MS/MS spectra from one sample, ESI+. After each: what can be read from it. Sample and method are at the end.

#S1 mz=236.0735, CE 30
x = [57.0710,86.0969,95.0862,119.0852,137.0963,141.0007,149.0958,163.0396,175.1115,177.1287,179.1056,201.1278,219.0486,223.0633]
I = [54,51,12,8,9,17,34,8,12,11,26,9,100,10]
ion = ["C4H9+ (loss of C8H5NO2S)","","C7H11+ (loss of C5H3NO2S)","C9H11+ (loss of C3H3NO2S)","C9H13O+ (loss of C3HNOS)","C6H5O2S+ (loss of C6H9N)","C10H13O+ (loss of C2HNOS)","","","","","","C12H11O2S+ (loss of NH3)",""]
What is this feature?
Tentative composition C12H14NO2S+. This scan alone may not settle the call. Retention time: 13.5 min.
Structure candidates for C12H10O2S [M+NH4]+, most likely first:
Diphenylsulfone, O=S(=O)(c1ccccc1)c1ccccc1 0.30
something else 0.70

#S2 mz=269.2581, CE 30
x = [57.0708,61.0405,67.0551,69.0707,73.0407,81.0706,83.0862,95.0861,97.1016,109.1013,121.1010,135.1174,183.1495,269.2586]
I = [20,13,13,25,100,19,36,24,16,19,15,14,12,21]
ion = ["C4H9+","","C5H7+","C5H9+","C2H5N2O+ (loss of C14H28)","C6H9+ (loss of C10H24N2O)","C6H11+ (loss of C10H22N2O)","C7H11+ (loss of C9H22N2O)","C7H13+ (loss of C9H20N2O)","C8H13+ (loss of C8H20N2O)","C9H13+ (loss of C7H20N2O)","C10H15+ (loss of C6H18N2O)","C10H19N2O+ (loss of C6H14)","C16H33N2O+ (precursor)"]
Identity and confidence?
Likely formula C16H32N2O ([M+H]+, ion C16H33N2O+). Retention time: 13.5 min.

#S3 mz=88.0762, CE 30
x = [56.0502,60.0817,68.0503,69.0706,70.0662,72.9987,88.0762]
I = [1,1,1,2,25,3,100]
ion = ["C3H6N+ (loss of CH4O)","C3H10N+ (loss of CO)","","","C4H8N+ (loss of H2O)","","C4H10NO+ (precursor)"]
What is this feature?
Composition C4H10NO+; not identified further. Retention time: 13.5 min.
Structure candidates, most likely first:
Diethanolamine, OCCNCCO as [M+H-H2O]+ 0.28
1,2-dimethylaziridin-2-ol, CN1CC1(C)O as [M+H]+ 0.05
2-(1-Aziridinyl)ethanol, OCCN1CC1 as [M+H]+ 0.04
something else 0.63

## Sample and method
Organism or sample type: Homo sapiens
Mass spectrometer: Agilent 6545 QTOF
Extract: 80% methanol
Genotype: KDM2B knockdown (shKDM2B)
Material: breast cancer cells
Strain: MDA-MB-231
Sample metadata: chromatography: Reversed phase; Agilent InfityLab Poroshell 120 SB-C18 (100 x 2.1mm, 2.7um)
Study: Transcriptional regulation of amino acid metabolism by KDM2B
Repository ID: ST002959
